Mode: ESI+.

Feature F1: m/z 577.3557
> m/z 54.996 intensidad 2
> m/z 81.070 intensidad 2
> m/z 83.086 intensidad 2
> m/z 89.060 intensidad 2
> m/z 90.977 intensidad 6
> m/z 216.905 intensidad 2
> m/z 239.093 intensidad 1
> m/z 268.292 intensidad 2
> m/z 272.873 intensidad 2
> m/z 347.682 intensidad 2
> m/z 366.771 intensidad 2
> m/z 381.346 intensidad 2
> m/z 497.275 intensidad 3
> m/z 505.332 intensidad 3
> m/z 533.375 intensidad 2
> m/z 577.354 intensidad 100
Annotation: By mass alone: 89.060 C4H9O2+, 83.086 C6H11+, 81.070 C6H9+. Commonly read as 89.060 (polyethylene glycol unit), though other structures fit. No confident formula. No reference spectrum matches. RT 42.1 min.

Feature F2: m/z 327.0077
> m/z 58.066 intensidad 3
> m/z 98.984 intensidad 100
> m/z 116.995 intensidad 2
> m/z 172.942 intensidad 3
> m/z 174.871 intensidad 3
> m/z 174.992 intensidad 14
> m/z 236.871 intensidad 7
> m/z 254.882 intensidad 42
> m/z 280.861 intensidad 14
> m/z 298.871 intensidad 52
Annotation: Ion formula probably C9H19Cl3O4P+. RT 42.2 min.
Possible structures for C9H18Cl3O4P [M+H]+ (probability): Tris(1-chloro-2-propyl)phosphate, CC(CCl)OP(=O)(OC(C)CCl)OC(C)CCl: 22%; not listed: 78%

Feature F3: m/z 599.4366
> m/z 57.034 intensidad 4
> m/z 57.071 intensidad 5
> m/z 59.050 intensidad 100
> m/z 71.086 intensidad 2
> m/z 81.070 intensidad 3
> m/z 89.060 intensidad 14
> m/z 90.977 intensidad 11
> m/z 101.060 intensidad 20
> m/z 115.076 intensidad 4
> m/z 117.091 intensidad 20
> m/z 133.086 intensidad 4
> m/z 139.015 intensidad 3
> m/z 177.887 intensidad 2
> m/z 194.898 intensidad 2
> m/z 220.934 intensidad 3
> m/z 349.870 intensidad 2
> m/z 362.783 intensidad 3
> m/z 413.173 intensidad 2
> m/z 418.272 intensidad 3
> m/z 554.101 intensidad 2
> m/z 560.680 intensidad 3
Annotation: [M+H]+ of C30H62O11; a weak lead is CC(O)COC(C)COC(C)COC(C)COC(C)COCC(C)OCC(C)OCC(C)OCC(C)OCC(C)O or something close to it. Class: Organooxygen compounds. RT 42.3 min.
Possible structures for C30H62O11 [M+H]+ (probability): PPG (10), CC(O)COC(C)COC(C)COC(C)COC(C)COC(C)COC(C)COC(C)COC(C)COC(C)CO: 30%; CC(O)COC(C)COC(C)COC(C)COC(C)COCC(C)OCC(C)OCC(C)OCC(C)OCC(C)O: 13%; not listed: 57%
Fragment ions: 117.091 = C6H13O2+; 115.076 = C6H11O2+; 101.060 = C5H9O2+; 89.060 = C4H9O2+; 59.050 = C3H7O+; 57.071 = C4H9+; 57.034 = C3H5O+

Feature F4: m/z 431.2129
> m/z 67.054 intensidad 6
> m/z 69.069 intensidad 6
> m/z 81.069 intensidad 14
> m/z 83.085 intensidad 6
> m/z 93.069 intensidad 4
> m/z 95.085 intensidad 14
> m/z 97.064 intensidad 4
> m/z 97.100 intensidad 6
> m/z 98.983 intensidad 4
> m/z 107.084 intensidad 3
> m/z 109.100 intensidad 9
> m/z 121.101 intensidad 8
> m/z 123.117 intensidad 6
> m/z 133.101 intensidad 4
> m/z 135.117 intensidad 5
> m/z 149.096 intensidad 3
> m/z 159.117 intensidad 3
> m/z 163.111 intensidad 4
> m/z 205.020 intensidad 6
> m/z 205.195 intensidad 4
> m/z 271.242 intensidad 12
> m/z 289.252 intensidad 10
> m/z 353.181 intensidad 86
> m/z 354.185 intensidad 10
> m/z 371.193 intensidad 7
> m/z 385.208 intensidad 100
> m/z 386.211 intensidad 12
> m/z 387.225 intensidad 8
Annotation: By mass alone: 123.117 C9H15+, 121.101 C9H13+. Candidate ion formulas, none certain: C17H35O12+ (46% of fragment height). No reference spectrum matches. RT 42.6 min.

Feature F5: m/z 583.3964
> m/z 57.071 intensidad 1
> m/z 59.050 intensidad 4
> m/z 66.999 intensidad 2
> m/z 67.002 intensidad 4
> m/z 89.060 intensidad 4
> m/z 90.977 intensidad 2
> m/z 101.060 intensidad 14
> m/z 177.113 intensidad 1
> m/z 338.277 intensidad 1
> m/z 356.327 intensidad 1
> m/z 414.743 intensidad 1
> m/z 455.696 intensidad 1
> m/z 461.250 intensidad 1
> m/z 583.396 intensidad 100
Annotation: By mass alone: 101.060 C5H9O2+, 89.060 C4H9O2+, 59.050 C3H7O+, 57.071 C4H9+. Commonly read as 89.060 (polyethylene glycol unit), though other structures fit. No confident formula. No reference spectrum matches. RT 42.7 min.

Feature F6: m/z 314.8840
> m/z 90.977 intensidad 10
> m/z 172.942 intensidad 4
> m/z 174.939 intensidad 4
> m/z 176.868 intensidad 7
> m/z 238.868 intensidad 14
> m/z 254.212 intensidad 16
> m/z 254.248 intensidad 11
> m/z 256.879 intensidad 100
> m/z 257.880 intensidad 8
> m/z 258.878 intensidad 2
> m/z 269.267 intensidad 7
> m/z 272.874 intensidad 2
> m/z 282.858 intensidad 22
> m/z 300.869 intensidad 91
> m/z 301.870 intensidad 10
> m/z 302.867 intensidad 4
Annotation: Reads as inorganic or metal-containing ion. RT 42.7 min.

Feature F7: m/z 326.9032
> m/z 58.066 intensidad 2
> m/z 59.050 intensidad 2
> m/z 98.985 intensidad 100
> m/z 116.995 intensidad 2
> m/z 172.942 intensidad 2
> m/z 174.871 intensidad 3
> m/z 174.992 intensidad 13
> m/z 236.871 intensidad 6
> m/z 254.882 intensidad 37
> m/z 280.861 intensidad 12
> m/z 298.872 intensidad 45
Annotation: Reads as inorganic or metal-containing ion. RT 42.7 min.

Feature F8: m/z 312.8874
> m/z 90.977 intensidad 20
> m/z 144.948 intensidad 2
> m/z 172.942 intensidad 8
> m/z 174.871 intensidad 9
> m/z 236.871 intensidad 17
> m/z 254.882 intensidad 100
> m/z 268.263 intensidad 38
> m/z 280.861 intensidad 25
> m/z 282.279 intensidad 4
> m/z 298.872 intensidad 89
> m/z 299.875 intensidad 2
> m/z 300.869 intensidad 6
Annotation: Reads as inorganic or metal-containing ion. RT 42.7 min.

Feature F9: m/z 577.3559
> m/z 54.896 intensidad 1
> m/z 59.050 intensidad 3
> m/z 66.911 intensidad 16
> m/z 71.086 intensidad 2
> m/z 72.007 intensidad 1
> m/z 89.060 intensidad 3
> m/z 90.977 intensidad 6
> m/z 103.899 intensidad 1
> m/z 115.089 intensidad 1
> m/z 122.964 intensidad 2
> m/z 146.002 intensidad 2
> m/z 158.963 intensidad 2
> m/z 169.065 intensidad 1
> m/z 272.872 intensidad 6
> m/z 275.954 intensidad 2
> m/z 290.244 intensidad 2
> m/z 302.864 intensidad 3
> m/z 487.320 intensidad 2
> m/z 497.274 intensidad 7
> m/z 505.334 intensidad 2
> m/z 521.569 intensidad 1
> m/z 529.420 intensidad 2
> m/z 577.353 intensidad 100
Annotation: By mass alone: 89.060 C4H9O2+, 71.086 C5H11+, 59.050 C3H7O+. Commonly read as 89.060 (polyethylene glycol unit), though other structures fit. No confident formula. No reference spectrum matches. RT 42.8 min.

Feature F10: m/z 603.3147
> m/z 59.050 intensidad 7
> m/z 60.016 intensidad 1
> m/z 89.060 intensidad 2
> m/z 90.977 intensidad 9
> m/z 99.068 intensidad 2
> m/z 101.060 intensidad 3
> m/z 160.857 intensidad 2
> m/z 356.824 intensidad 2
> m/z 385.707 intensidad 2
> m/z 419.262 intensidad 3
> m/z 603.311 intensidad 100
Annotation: By mass alone: 101.060 C5H9O2+, 89.060 C4H9O2+, 59.050 C3H7O+. Commonly read as 89.060 (polyethylene glycol unit), though other structures fit. No confident formula. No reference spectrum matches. RT 42.8 min.

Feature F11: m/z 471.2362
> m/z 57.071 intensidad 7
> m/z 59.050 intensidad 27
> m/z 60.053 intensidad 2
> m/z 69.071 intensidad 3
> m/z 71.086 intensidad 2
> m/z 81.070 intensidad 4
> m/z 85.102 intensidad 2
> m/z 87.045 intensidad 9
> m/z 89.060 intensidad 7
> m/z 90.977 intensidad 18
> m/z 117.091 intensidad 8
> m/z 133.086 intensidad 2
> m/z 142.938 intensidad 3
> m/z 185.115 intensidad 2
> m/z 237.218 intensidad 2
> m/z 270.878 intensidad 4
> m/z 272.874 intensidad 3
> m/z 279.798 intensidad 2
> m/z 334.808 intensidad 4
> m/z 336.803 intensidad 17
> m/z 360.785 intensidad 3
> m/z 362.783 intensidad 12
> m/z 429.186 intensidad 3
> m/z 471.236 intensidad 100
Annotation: By mass alone: 133.086 C6H13O3+, 117.091 C6H13O2+, 89.060 C4H9O2+, 87.045 C4H7O2+, 85.102 C6H13+, 81.070 C6H9+, 71.086 C5H11+, 69.071 C5H9+, 57.071 C4H9+. Commonly read as 89.060 (polyethylene glycol unit), though other structures fit. No confident formula. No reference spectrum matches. RT 43.0 min.

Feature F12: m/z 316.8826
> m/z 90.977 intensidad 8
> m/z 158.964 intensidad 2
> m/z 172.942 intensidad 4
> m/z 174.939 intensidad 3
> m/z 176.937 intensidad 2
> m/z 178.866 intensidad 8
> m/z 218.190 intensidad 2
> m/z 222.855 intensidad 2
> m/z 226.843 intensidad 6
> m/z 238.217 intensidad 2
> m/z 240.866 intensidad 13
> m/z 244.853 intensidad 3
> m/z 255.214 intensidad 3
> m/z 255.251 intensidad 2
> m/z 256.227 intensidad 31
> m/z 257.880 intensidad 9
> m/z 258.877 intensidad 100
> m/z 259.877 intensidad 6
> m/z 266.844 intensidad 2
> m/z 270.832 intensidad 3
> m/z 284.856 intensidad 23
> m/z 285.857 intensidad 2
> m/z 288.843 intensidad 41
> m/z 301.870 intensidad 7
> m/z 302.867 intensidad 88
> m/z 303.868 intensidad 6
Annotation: Reads as inorganic or metal-containing ion. RT 43.1 min.

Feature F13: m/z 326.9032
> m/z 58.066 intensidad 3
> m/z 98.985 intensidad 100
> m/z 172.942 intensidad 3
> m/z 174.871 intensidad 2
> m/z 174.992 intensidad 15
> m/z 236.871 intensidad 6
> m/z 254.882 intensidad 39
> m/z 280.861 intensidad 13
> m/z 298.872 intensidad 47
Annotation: Reads as inorganic or metal-containing ion. RT 43.3 min.

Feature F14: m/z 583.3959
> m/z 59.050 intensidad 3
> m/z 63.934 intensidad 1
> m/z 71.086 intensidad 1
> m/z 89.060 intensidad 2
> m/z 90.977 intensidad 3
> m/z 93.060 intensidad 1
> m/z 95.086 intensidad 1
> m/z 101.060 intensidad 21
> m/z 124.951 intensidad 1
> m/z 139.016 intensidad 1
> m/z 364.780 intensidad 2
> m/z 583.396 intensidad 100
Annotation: By mass alone: 101.060 C5H9O2+, 95.086 C7H11+, 89.060 C4H9O2+, 71.086 C5H11+, 59.050 C3H7O+. Candidate ion formulas, none certain: C29H60O9P+ (63% of fragment height). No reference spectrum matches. RT 43.4 min.

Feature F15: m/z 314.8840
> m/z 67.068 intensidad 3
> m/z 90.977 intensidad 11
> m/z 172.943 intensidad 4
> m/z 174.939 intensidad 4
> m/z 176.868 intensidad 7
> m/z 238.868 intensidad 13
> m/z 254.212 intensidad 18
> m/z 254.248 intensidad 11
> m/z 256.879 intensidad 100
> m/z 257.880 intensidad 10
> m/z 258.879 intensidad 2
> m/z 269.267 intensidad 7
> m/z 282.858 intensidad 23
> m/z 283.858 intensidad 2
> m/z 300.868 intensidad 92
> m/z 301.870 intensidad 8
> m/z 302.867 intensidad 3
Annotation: Reads as inorganic or metal-containing ion. RT 43.6 min.

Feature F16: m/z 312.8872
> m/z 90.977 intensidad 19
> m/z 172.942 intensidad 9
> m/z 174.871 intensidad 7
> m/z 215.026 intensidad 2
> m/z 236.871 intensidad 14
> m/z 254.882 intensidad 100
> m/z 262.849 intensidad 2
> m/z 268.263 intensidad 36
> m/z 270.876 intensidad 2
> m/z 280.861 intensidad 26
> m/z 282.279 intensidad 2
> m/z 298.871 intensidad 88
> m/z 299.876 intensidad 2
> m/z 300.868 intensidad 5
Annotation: Reads as inorganic or metal-containing ion. RT 43.6 min.

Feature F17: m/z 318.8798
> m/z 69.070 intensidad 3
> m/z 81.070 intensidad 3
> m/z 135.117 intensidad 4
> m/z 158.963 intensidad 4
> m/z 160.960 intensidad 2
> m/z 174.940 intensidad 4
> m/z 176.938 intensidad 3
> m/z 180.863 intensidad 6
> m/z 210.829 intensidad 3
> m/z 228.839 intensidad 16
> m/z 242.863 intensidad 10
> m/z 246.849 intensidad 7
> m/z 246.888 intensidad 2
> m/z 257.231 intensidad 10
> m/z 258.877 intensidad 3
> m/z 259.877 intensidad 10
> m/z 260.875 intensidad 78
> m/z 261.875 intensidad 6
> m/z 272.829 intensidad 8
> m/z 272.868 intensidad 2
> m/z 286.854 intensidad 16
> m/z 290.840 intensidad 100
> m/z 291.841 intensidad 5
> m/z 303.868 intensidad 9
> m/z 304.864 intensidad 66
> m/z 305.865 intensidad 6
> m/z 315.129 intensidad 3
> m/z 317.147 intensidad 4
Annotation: Reads as inorganic or metal-containing ion. RT 43.6 min.

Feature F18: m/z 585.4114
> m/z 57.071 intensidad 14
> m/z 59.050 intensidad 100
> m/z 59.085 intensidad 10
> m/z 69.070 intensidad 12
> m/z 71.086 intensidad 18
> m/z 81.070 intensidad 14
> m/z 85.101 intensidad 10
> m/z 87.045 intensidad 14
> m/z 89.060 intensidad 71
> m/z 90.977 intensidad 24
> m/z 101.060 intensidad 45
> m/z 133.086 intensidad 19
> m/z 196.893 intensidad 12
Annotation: Candidate ion formulas, none certain: C29H62O9P+ (71% of fragment height); C31H57N2O8+ (71% of fragment height). If right, neutral C29H61O9P, [M+H]+. Under C29H62O9P+: peaks explained: 133.086 C6H13O3+, 101.060 C5H9O2+, 89.060 C4H9O2+, 87.045 C4H7O2+, 85.101 C6H13+, 81.070 C6H9+, 71.086 C5H11+, 69.070 C5H9+, 59.050 C3H7O+, 57.071 C4H9+. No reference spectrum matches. RT 43.8 min.

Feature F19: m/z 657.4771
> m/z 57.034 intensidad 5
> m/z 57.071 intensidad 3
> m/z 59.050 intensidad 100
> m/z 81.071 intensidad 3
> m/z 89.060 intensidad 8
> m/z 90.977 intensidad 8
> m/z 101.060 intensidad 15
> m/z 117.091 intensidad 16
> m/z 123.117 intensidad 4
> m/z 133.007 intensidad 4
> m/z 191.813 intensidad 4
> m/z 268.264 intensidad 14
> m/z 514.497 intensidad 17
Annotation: Likely PPG (11), CC(O)COC(C)COC(C)COC(C)COC(C)COC(C)COC(C)COC(C)COC(C)COC(C)COC(C)CO (C33H68O12, [M+H]+). Class: Organooxygen compounds. RT 43.8 min.
Possible structures for C33H68O12 [M+H]+ (probability): PPG (11), CC(O)COC(C)COC(C)COC(C)COC(C)COC(C)COC(C)COC(C)COC(C)COC(C)COC(C)CO: 89%; not listed: 11%
Fragment ions: 117.091 = C6H13O2+; 101.060 = C5H9O2+; 89.060 = C4H9O2+; 59.050 = C3H7O+; 57.034 = C3H5O+

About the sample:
Source: Bathymodiolus gladius
Instrument: Q Exactive
Preparation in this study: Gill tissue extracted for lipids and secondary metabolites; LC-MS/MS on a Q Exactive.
This injection: material: gill tissue
Title: Bathymodiolus comp
